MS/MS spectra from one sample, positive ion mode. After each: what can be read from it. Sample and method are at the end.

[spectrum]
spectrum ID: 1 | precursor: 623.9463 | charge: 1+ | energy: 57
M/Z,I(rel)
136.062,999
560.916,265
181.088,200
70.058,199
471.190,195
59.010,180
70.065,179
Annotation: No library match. Formula: undetermined. Low-mass fragments fit 136.062 C5H6N5+, 70.065 C4H8N+. It comes off at 10.9 min.

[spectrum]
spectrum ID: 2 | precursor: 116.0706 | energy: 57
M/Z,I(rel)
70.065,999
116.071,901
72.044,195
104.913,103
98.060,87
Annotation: Ion C5H10NO2+, likely [M+H]+ of C5H9NO2; structure open. (p = 0.89). It comes off at 10.9 min.
Fragment ions: 116.071: C5H10NO2+ precursor | 98.060: C5H8NO+ loss of H2O | 72.044: C3H6NO+ loss of C2H4O | 70.065: C4H8N+ loss of CH2O2
Chance of each structure for C5H9NO2 [M+H]+: N-ethyl-2-hydroxyprop-2-enamide, C=C(O)C(=O)NCC 6% | Proline, O=C(O)C1CCCN1 5% | none of these 89%

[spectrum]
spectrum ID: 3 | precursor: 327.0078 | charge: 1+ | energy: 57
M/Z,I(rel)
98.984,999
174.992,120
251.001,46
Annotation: Best ion formula, uncertain: C9H19Cl3O4P+. (p = 0.80). It comes off at 10.9 min.
Chance of each structure for C9H18Cl3O4P [M+H]+: Tris(2-chloropropyl) phosphate, CC(Cl)COP(=O)(OCC(C)Cl)OCC(C)Cl 39% | Tris(1-chloro-2-propyl)phosphate, CC(CCl)OP(=O)(OC(C)CCl)OC(C)CCl 17% | bis(1-chloropropan-2-yl) 2-chloropropyl phosphate, CC(Cl)COP(=O)(OC(C)CCl)OC(C)CCl 6% | 1-chloropropan-2-yl bis(2-chloropropyl) phosphate, CC(Cl)COP(=O)(OCC(C)Cl)OC(C)CCl 4% | Tris(3-chloropropyl) phosphate, O=P(OCCCCl)(OCCCCl)OCCCCl 4% | none of these 30%

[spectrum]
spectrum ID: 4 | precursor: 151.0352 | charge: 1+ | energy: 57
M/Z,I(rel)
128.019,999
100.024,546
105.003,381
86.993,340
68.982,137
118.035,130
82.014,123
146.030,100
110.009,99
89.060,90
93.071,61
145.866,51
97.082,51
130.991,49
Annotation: Probably not a sample metabolite as such: magnesium adduct ion, MgC5H7N2O2+. (p = 0.79). It comes off at 10.9 min.

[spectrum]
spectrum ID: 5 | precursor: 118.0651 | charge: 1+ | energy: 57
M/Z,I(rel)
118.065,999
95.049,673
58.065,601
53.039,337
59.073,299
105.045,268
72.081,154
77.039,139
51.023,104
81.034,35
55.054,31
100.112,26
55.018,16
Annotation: The ion is C8H8N+. It comes off at 10.9 min.

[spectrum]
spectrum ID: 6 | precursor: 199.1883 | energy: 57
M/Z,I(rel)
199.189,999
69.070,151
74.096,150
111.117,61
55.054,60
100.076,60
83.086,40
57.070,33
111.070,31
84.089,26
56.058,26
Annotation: Best ion formula, uncertain: C12H24NO+. What was isolated is the M+1 isotope of that ion. (p = 0.74). It comes off at 10.9 min.

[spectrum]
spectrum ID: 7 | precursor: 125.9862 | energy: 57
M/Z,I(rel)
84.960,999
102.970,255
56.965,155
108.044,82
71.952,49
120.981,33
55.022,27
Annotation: Probably not a sample metabolite as such: calcium adduct ion, CaC3H4NO2+. (p = 0.65). It comes off at 10.9 min.

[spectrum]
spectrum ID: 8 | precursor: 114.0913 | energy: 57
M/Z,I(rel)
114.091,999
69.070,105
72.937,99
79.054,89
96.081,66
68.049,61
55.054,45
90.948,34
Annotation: [M+H]+ of C6H11NO; best candidate, uncertain: Caprolactam, OC1=NCCCCC1. (p = 0.66). It comes off at 10.9 min.
Fragment ions: 114.091: C6H12NO+ precursor | 96.081: C6H10N+ loss of H2O | 79.054: C6H7+ loss of H2O + NH3 | 69.070: C5H9+ loss of CH3NO | 68.049: C4H6N+ loss of C2H6O | 55.054: C4H7+ loss of C2H5NO
Chance of each structure: Caprolactam, OC1=NCCCCC1 as [M+H]+ 66% | Aminocaproic acid, NCCCCCC(=O)O as [M+H-H2O]+ 4% | none of these 30%

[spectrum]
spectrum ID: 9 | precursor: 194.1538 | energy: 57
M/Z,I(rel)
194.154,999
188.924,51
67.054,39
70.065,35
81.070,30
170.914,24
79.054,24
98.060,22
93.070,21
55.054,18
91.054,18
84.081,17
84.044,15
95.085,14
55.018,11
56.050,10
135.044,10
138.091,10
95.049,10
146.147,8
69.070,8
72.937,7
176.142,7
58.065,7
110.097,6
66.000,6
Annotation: The ion is C12H20NO+. (p = 0.99). It comes off at 10.9 min.
Fragment ions: 194.154: C12H20NO+ precursor | 138.091: C8H12NO+ loss of C4H8 | 110.097: C7H12N+ loss of C5H8O | 98.060: C5H8NO+ loss of C7H12 | 95.085: C7H11+ loss of C5H9NO | 95.049: C6H7O+ loss of C6H13N | 93.070: C7H9+ | 91.054: C7H7+ | 84.081: C5H10N+ | 84.044: C4H6NO+ | 81.070: C6H9+ | 79.054: C6H7+ | 70.065: C4H8N+ | 69.070: C5H9+ | 67.054: C5H7+ | 58.065: C3H8N+ | 56.050: C3H6N+ | 55.054: C4H7+ | 55.018: C3H3O+

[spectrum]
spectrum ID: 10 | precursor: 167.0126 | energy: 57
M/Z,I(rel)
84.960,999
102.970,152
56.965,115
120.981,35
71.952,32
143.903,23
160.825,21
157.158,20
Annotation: Probably not a sample metabolite as such: calcium adduct ion, CaC5H7N2O2+. (p = 0.75). It comes off at 10.9 min.

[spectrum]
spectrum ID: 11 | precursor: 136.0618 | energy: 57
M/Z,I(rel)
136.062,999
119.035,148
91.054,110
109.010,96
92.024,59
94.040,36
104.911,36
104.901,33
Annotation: The ion is C5H6N5+. A better scan would help confirm this. It comes off at 10.9 min.

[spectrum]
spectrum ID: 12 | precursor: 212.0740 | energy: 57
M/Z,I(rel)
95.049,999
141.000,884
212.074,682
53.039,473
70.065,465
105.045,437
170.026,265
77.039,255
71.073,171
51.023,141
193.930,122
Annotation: [M+H]+ of C10H13NO2S, probably 1-(benzenesulfonyl)pyrrolidine, O=S(=O)(c1ccccc1)N1CCCC1. Likely class: Benzene and substituted derivatives. (p = 0.77). It comes off at 10.9 min.
Fragment ions: 212.074: C10H14NO2S+ precursor | 170.026: C7H8NO2S+ loss of C3H6 | 141.000: C6H5O2S+ loss of C4H9N | 95.049: C6H7O+ | 77.039: C6H5+ phenyl | 70.065: C4H8N+ pyrrolinium (proline/pyrrolidine immonium) | 53.039: C4H5+ | 51.023: C4H3+
Chance of each structure for C10H13NO2S [M+H]+: 1-(benzenesulfonyl)pyrrolidine, O=S(=O)(c1ccccc1)N1CCCC1 77% | none of these 23%

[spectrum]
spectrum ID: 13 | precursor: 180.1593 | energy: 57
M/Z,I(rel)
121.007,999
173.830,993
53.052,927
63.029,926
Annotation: The ion is C8H22NO3+. A better scan would help confirm this. Much of the strong signal is not assigned to this ion. It comes off at 10.9 min.

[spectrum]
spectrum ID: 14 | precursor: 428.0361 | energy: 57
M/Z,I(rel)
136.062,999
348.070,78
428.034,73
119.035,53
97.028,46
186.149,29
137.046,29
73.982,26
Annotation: [M+H]+ of C10H15N5O10P2; best candidate, uncertain: Adenosine 5'-diphosphate, Nc1ncnc2c1ncn2C1OC(COP(=O)(O)OP(=O)(O)O)C(O)C1O. Likely class: Purine nucleotides. (p = 0.69). It comes off at 10.9 min.
Fragment ions: 428.034: C10H16N5O10P2+ precursor | 348.070: C10H15N5O7P+ loss of HPO3 | 136.062: C5H6N5+ | 119.035: C5H3N4+ | 97.028: C5H5O2+
Chance of each structure for C10H15N5O10P2 [M+H]+: Adenosine 5'-diphosphate, Nc1ncnc2c1ncn2C1OC(COP(=O)(O)OP(=O)(O)O)C(O)C1O 69% | Adenosine 3',5'-diphosphate, Nc1ncnc2c1ncn2C1OC(COP(=O)(O)O)C(OP(=O)(O)O)C1O 5% | none of these 26%

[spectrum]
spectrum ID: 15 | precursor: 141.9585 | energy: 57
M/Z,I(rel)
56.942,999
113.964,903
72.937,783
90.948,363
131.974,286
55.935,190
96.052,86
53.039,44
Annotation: Reads as inorganic or metal-containing ion. (p = 0.80). It comes off at 10.9 min.

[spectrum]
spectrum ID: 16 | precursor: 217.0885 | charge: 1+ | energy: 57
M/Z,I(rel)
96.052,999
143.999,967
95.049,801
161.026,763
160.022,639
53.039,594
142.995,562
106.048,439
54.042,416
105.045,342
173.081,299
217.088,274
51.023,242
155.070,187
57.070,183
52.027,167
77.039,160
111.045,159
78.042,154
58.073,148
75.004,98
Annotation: Probably not a sample metabolite as such: magnesium adduct ion, MgC4H16N3O4Na+. (p = 0.55). It comes off at 10.9 min.

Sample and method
Source: Homo sapiens
MS platform: Thermo Q Exactive HF hybrid Orbitrap
Study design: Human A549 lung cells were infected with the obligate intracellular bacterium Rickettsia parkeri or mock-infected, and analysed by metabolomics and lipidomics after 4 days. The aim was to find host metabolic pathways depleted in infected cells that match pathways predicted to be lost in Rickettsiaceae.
This injection: strain: A549; treatment: mock infection (DMEM only); time: 4 days; material: A549 cells; genotype: Human
Title: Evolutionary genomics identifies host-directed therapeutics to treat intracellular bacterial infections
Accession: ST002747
